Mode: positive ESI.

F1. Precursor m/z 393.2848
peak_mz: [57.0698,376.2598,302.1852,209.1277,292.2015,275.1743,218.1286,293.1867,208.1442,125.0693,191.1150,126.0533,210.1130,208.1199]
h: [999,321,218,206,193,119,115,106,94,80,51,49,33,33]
label: ["C4H9+","C21H34N3O3+ (NH3 lost)","C19H26O3+•","C11H17N2O2+","C16H26N3O2+","C16H23N2O2+","C12H16N3O+","C16H25N2O3+","C11H18N3O+",null,null,null,null,null]
Likely CC(C)(C)C(=O)Nc1cc(NC(=O)C(C)(C)C)cc(NC(=O)C(C)(C)C)c1 (C21H33N3O3, [M+NH4]+). (p = 0.71). Retention 4.8 min.
Possible structures for C21H33N3O3 [M+NH4]+ (probability): CC(C)(C)C(=O)Nc1cc(NC(=O)C(C)(C)C)cc(NC(=O)C(C)(C)C)c1 (71%) | CC(C)(C)C(=O)Nc1cccc(NC(=O)C(C)(C)C)c1NC(=O)C(C)(C)C (4%) | not listed (25%)

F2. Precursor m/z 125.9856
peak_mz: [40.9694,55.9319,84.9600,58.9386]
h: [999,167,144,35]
Likely inorganic or metal-containing ion. (p = 0.80). Retention 4.8 min.

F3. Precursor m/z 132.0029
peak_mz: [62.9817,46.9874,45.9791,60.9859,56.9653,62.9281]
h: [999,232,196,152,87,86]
Likely inorganic or metal-containing ion. (p = 0.80). Retention 4.8 min.

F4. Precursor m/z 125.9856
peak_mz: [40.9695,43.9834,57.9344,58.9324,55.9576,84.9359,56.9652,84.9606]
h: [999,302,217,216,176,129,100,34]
Likely inorganic or metal-containing ion. (p = 0.80). Retention 4.9 min.

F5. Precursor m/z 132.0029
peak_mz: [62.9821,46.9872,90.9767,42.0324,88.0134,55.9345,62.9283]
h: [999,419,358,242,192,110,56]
Likely inorganic or metal-containing ion. (p = 0.80). Retention 4.6 min.

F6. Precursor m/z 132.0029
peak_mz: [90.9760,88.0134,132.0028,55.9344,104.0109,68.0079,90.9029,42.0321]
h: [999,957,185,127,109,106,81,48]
Likely inorganic or metal-containing ion. A better scan would help confirm this. (p = 0.77). Retention 4.9 min.

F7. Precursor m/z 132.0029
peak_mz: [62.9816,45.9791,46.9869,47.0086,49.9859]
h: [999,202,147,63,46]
Likely inorganic or metal-containing ion. (p = 0.80). Retention 4.6 min.

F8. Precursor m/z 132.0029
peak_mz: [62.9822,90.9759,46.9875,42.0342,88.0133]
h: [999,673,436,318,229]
Likely inorganic or metal-containing ion. (p = 0.80). Retention 4.8 min.

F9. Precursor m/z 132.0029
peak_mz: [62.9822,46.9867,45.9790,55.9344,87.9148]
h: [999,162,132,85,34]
Likely inorganic or metal-containing ion. (p = 0.80). Retention 4.9 min.

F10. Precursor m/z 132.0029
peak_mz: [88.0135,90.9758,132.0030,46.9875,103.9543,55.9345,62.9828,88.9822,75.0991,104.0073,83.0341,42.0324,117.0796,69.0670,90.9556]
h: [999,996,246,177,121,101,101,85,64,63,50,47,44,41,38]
Likely inorganic or metal-containing ion. A better scan would help confirm this. (p = 0.78). Retention 4.8 min.

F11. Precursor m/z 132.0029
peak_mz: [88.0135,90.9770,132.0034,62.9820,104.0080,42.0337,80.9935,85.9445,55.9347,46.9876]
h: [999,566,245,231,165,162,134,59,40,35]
Likely inorganic or metal-containing ion. A better scan would help confirm this. (p = 0.78). Retention 4.9 min.

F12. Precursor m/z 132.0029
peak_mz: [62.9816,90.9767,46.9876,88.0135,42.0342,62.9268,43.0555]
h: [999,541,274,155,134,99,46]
Likely inorganic or metal-containing ion. (p = 0.80). Retention 4.9 min.

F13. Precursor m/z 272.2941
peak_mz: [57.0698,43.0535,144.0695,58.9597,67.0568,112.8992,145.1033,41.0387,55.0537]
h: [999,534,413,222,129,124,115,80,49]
label: ["C4H9+","C3H7+",null,null,null,null,null,"C3H5+","C4H7+"]
The ion is C17H38NO+. A better scan would help confirm this. (p = 0.98). Retention 4.9 min.

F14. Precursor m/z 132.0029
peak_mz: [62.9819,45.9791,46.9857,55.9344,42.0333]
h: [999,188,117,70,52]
Likely inorganic or metal-containing ion. (p = 0.80). Retention 4.9 min.

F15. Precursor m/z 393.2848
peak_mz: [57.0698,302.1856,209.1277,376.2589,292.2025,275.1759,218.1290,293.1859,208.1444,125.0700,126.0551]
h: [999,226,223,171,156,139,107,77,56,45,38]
label: ["C4H9+","C19H26O3+•","C11H17N2O2+","C21H34N3O3+ (NH3 lost)","C16H26N3O2+","C16H23N2O2+","C12H16N3O+","C16H25N2O3+","C11H18N3O+","C6H9N2O+",null]
Likely CC(C)(C)C(=O)Nc1cc(NC(=O)C(C)(C)C)cc(NC(=O)C(C)(C)C)c1 (C21H33N3O3, [M+NH4]+). (p = 0.71). Retention 4.7 min.
Possible structures for C21H33N3O3 [M+NH4]+ (probability): CC(C)(C)C(=O)Nc1cc(NC(=O)C(C)(C)C)cc(NC(=O)C(C)(C)C)c1 (71%) | CC(C)(C)C(=O)Nc1cccc(NC(=O)C(C)(C)C)c1NC(=O)C(C)(C)C (4%) | not listed (25%)

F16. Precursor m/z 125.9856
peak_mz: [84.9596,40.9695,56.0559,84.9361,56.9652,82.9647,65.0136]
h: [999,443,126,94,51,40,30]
Likely inorganic or metal-containing ion. (p = 0.80). Retention 4.9 min.

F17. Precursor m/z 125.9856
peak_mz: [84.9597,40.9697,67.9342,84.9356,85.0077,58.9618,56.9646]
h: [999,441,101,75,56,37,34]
Likely inorganic or metal-containing ion. (p = 0.80). Retention 4.8 min.

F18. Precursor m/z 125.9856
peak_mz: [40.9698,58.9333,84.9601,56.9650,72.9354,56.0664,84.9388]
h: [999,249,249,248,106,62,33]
Likely inorganic or metal-containing ion. (p = 0.80). Retention 4.9 min.

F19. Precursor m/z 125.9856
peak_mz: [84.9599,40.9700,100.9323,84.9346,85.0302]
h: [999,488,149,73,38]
Likely inorganic or metal-containing ion. A better scan would help confirm this. (p = 0.75). Retention 4.9 min.

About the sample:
Organism or sample type: Phaeobacter piscinae
Acquired on: 6540 Q-TOF LC/MS
Time: 17 h
Strain: S26
Genome: PRJNA266107
Data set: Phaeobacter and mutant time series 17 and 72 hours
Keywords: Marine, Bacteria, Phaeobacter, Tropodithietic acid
